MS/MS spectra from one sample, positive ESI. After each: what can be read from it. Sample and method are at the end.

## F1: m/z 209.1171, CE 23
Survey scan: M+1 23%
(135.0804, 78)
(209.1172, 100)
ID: Ion C12H17O3+, likely [M+H]+ of C12H16O3; structure open. Observed at 1594 s.
Assigned peaks: 209.1172 C12H17O3+ precursor; 135.0804 C9H11O+

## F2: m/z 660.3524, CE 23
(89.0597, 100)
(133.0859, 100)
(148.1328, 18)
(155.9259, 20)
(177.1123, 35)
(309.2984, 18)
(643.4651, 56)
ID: Tentative composition C39H50NO8+. This ion alone may not settle the call. The spectrum may be mixed. Observed at 1594 s.
Assigned peaks: 148.1328 C7H18NO2+

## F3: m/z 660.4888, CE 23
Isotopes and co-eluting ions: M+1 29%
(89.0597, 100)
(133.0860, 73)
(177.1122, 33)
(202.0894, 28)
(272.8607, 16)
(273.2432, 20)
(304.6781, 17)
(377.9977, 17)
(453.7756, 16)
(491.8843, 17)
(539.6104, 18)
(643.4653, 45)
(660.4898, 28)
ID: Tentatively CCCCCCCCCCOCCOCCOCCOCCOCCOCCOCCOCCOCCOCCOCCO or a related isomer (C32H66O12, [M+NH4]+). Observed at 1594 s.
Ranked candidates for C32H66O12 [M+NH4]+: CCCCCCCCCCOCCOCCOCCOCCOCCOCCOCCOCCOCCOCCOCCO (44%); something else (56%)
Assigned peaks: 660.4898 C32H70NO12+ precursor; 273.2432 C16H33O3+; 177.1122 C8H17O4+; 133.0860 C6H13O3+; 89.0597 C4H9O2+

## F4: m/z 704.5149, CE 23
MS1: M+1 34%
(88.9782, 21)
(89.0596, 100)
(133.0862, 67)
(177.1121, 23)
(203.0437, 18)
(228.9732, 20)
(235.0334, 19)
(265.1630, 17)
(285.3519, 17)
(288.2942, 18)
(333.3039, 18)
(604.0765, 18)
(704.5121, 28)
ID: Tentative composition C34H74NO13+. Observed at 1595 s.
Assigned peaks: 704.5121 C34H74NO13+ precursor; 177.1121 C8H17O4+; 133.0862 C6H13O3+; 89.0596 C4H9O2+

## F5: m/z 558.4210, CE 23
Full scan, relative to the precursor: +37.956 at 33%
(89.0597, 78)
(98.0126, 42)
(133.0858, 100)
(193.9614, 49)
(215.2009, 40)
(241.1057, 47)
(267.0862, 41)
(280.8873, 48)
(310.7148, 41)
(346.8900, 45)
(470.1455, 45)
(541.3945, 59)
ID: Tentative composition C27H60NO10+. Observed at 1595 s.

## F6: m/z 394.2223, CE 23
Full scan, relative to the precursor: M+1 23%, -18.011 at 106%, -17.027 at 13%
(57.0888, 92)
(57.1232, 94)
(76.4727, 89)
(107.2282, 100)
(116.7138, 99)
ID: Tentative composition C21H32NO6+. This ion alone may not settle the call. Some main peaks are unassigned, so the spectrum may be mixed. Observed at 1596 s.

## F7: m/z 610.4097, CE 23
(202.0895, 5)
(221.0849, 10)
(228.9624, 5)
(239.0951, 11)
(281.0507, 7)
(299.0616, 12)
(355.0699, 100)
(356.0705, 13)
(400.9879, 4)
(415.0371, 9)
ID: Likely siloxane background ion. The spectrum may be mixed. Observed at 1599 s.

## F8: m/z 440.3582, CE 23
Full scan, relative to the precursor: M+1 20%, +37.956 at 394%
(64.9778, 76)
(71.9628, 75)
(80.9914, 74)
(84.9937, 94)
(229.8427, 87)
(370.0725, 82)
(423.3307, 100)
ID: Tentative composition C22H50NO7+. A better scan would help confirm this. Some main peaks are unassigned, so the spectrum may be mixed. Observed at 1600 s.

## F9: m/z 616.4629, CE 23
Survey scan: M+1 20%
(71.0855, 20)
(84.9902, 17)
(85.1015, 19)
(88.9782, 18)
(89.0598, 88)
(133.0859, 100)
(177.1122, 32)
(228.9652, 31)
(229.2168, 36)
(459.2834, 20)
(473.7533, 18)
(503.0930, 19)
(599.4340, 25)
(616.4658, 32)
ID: Tentatively CCCCCCCCCCOCCOCCOCCOCCOCCOCCOCCOCCOCCOCCO or a related isomer (C30H62O11, [M+NH4]+). Class: Organooxygen compounds. Observed at 1600 s.
Ranked candidates for C30H62O11 [M+NH4]+: CCCCCCCCCCOCCOCCOCCOCCOCCOCCOCCOCCOCCOCCO (27%); CCCCCCCCCCC(O)COCCOCCOCCOCCOCCOCCOCCOCCOCCO (5%); something else (68%)
Assigned peaks: 616.4658 C30H66NO11+ precursor; 229.2168 C14H29O2+; 177.1122 C8H17O4+; 133.0859 C6H13O3+; 89.0598 C4H9O2+; 85.1015 C6H13+; 71.0855 C5H11+

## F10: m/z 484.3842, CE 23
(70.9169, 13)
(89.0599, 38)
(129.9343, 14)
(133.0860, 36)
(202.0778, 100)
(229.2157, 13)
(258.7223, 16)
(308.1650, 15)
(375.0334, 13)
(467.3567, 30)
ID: Tentative composition C24H54NO8+. A better scan would help confirm this. The spectrum may be mixed. Observed at 1600 s.

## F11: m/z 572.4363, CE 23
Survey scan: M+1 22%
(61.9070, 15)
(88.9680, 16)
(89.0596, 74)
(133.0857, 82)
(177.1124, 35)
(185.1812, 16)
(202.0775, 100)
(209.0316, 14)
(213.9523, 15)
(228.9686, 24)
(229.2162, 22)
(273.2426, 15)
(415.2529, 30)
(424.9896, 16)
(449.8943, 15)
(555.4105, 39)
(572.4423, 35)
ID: Composition C28H62NO10+; not identified further. Observed at 1601 s.
Assigned peaks: 572.4423 C28H62NO10+ precursor; 555.4105 C28H59O10+; 415.2529 C18H39O10+; 273.2426 C16H33O3+; 229.2162 C14H29O2+; 177.1124 C8H17O4+; 133.0857 C6H13O3+; 89.0596 C4H9O2+

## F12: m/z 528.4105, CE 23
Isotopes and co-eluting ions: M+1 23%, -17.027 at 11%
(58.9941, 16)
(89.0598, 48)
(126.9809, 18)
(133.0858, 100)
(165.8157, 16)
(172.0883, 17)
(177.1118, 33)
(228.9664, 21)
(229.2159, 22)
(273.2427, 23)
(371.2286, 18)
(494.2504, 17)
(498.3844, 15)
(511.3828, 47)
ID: Tentatively CCCCCCCCCCOCCOCCOCCOCCOCCOCCOCCOCCO or a related isomer (C26H54O9, [M+NH4]+). Observed at 1601 s.
Ranked candidates for C26H54O9 [M+NH4]+: CCCCCCCCCCOCCOCCOCCOCCOCCOCCOCCOCCO (34%); CC(C)CCCCCCCOCCOCCOCCOCCOCCOCCOCCOCCO (4%); something else (62%)
Assigned peaks: 511.3828 C26H55O9+; 371.2286 C16H35O9+; 273.2427 C16H33O3+; 229.2159 C14H29O2+; 177.1118 C8H17O4+; 172.0883 C12H12O+•; 133.0858 C6H13O3+; 89.0598 C4H9O2+

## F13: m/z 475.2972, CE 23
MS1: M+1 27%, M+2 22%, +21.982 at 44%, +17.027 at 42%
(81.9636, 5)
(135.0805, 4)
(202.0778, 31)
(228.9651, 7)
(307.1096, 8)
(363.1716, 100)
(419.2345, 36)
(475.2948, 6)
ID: Ion C28H44O4P+, likely [M+H]+ of C28H43O4P; structure open. Observed at 1601 s.
Ranked candidates for C28H43O4P [M+H]+: bis(2,4-ditert-butylphenyl) hydrogen phosphate, CC(C)(C)c1ccc(OP(=O)(O)Oc2ccc(C(C)(C)C)cc2C(C)(C)C)c(C(C)(C)C)c1 (20%); CC(C)(C)CC(C)(C)c1ccc(OP(=O)(O)Oc2ccc(C(C)(C)CC(C)(C)C)cc2)cc1 (8%); bis(3,5-ditert-butylphenyl) hydrogen phosphate, CC(C)(C)c1cc(OP(=O)(O)Oc2cc(C(C)(C)C)cc(C(C)(C)C)c2)cc(C(C)(C)C)c1 (3%); something else (69%)
Assigned peaks: 475.2948 C28H44O4P+ precursor; 419.2345 C24H36O4P+; 363.1716 C20H28O4P+; 307.1096 C16H20O4P+; 202.0778 C16H10+•; 135.0805 C9H11O+

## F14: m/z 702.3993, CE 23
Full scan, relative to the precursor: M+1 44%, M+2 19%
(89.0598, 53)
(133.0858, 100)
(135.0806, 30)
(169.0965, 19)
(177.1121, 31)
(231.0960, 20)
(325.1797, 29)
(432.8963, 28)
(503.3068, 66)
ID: Not annotated. Observed at 1601 s.

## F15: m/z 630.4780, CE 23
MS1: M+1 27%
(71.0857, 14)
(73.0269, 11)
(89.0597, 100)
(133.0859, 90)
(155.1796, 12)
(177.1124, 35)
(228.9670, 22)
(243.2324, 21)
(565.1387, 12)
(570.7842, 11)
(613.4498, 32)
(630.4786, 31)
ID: Tentatively CCCCCCCCCCCOCCOCCOCCOCCOCCOCCOCCOCCOCCOCCO or a related isomer (C31H64O11, [M+NH4]+). Observed at 1602 s.
Ranked candidates for C31H64O11 [M+NH4]+: CCCCCCCCCCCOCCOCCOCCOCCOCCOCCOCCOCCOCCOCCO (51%); something else (49%)
Assigned peaks: 630.4786 C31H68NO11+ precursor; 243.2324 C15H31O2+; 177.1124 C8H17O4+; 155.1796 C11H23+; 133.0859 C6H13O3+; 89.0597 C4H9O2+; 71.0857 C5H11+

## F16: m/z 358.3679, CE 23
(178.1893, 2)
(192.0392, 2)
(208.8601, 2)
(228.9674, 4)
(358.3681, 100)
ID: Tentative composition C22H48NO2+. The spectrum may be mixed. Observed at 1602 s.

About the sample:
Sample origin: Homo sapiens
Instrument: Thermo Orbitrap Exploris 240
Preparation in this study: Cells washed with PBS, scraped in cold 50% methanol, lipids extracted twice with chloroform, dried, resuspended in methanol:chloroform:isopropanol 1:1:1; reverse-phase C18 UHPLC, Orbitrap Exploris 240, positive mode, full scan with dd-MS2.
Strain: HFF-hTERT fibroblasts
Time: 48 hours post infection
Material: cultured fibroblast cells
Treatment: mock infection
Study: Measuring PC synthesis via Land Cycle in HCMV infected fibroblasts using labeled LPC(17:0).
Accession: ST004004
